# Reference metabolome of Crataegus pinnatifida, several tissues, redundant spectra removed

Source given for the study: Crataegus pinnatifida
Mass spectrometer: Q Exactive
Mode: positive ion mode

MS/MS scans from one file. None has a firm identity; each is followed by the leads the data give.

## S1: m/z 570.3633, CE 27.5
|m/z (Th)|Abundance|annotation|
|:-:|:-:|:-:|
|55.055|0.04||
|57.034|0.04||
|59.050|0.07|C3H7O+|
|71.050|0.03||
|79.055|0.02||
|81.070|0.03||
|83.050|0.08|C5H7O+|
|85.029|0.28|C4H5O2+|
|85.065|0.12|C5H9O+|
|87.044|1.00|C4H7O2+|
|93.070|0.04||
|95.086|0.05|C7H11+|
|99.044|0.03||
|105.070|0.04|C8H9+|
|107.086|0.04|C8H11+|
|109.101|0.02||
|111.044|0.11|C6H7O2+|
|119.086|0.04||
|121.101|0.05|C9H13+|
|129.055|0.12|C6H9O3+|
|131.086|0.03||
|133.101|0.05|C10H13+|
|135.117|0.03||
|143.070|0.05|C7H11O3+|
|145.101|0.05|C11H13+|
|147.117|0.06|C11H15+|
|159.116|0.04||
|161.132|0.05|C12H17+|
|185.132|0.03||
|203.106|0.03||
|221.117|0.12|C13H17O3+|
|255.211|0.03||
|279.211|0.03||
|339.231|0.15||
|357.242|0.23||
|375.252|0.09|C23H35O4+|
Best ion formula, uncertain: C30H52NO9+. (p = 0.66)

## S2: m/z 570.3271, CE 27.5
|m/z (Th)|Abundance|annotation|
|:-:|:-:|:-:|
|67.055|0.11|C5H7+|
|69.034|0.15|C4H5O+|
|79.055|0.14|C6H7+|
|81.034|0.08|C5H5O+|
|81.070|0.20|C6H9+|
|83.050|0.10|C5H7O+|
|85.029|0.35|C4H5O2+|
|91.055|0.11|C7H7+|
|93.070|0.21|C7H9+|
|95.050|0.06|C6H7O+|
|95.086|0.22|C7H11+|
|97.029|0.11|C5H5O2+|
|105.070|0.29|C8H9+|
|107.086|0.20|C8H11+|
|109.101|0.13|C8H13+|
|119.086|0.20|C9H11+|
|121.101|0.22|C9H13+|
|125.023|0.09|C6H5O3+|
|127.039|0.07|C6H7O3+|
|131.085|0.13|C10H11+|
|133.101|0.15|C10H13+|
|135.117|0.13|C10H15+|
|143.086|0.09|C11H11+|
|145.101|0.14|C11H13+|
|147.117|0.12|C11H15+|
|149.132|0.08|C11H17+|
|157.101|0.08|C12H13+|
|159.117|0.13|C12H15+|
|161.132|0.19|C12H17+|
|173.132|0.06|C13H17+|
|183.117|0.09|C14H15+|
|215.179|0.19|C16H23+|
|229.195|0.12|C17H25+|
|337.215|0.23||
|355.226|1.00||
|373.236|0.15||
Best ion formula, uncertain: C29H48NO10+. (p = 0.61).
Ranked candidates for C29H44O10 [M+NH4]+: 19% CC12CCC(OC3OC(CO)C(O)C(O)C3O)CC1CCC1C2CC(O)C2(C)C(C3=CC(=O)OC3)CCC12O; 13% periplogenin glucoside, CC12CCC(OC3OC(CO)C(O)C(O)C3O)CC1(O)CCC1C2CCC2(C)C(C3=CC(=O)OC3)CCC12O; 8% CC12CCC(OC3OC(CO)C(O)C(O)C3O)CC1CCC1C2CCC2(C)C(C3=CC(=O)OC3)C(O)CC12O; 4% CC12CCC3C(CCC4CC(OC5OC(CO)C(O)C(O)C5O)CCC43CO)C1(O)CCC2C1=CC(=O)OC1; 56% other

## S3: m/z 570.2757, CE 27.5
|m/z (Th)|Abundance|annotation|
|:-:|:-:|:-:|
|55.055|0.03||
|57.034|0.04|C3H5O+|
|69.034|0.11|C4H5O+|
|81.034|0.02||
|81.070|0.03||
|83.050|0.34|C5H7O+|
|85.029|0.22|C4H5O2+|
|87.044|0.05|C4H7O2+|
|91.055|0.04|C7H7+|
|93.070|0.03||
|95.086|0.03||
|97.029|0.08|C5H5O2+|
|97.065|0.03||
|105.070|0.04||
|107.049|0.04||
|107.086|0.03||
|115.039|0.04|C5H7O3+|
|119.049|0.03||
|119.085|0.02||
|125.060|0.04|C7H9O2+|
|133.049|0.03||
|137.060|0.04|C8H9O2+|
|139.112|1.00|C9H15O+|
|141.091|0.09|C8H13O2+|
|145.028|0.03||
|147.044|0.04||
|177.054|0.08|C10H9O3+|
|181.122|0.10|C11H17O2+|
|189.091|0.02||
|193.049|0.11|C10H9O4+|
|199.133|0.12|C11H19O3+|
|201.055|0.03||
|219.101|0.06|C13H15O3+|
|223.132|0.07|C13H19O3+|
|241.143|0.41|C13H21O4+|
|355.223|0.03||
Best ion formula, uncertain: C24H44NO14+. (p = 0.83).
Ranked candidates for C24H40O14 [M+NH4]+: 6% C=COC(=O)CCCCCCCCC(=O)OCC1OC(OC2OC(CO)C(O)C(O)C2O)C(O)C(O)C1O; 4% C=COC(=O)CCCCCCCCC(=O)OCC1OC(OC2C(CO)OC(O)C(O)C2O)C(O)C(O)C1O; 90% other
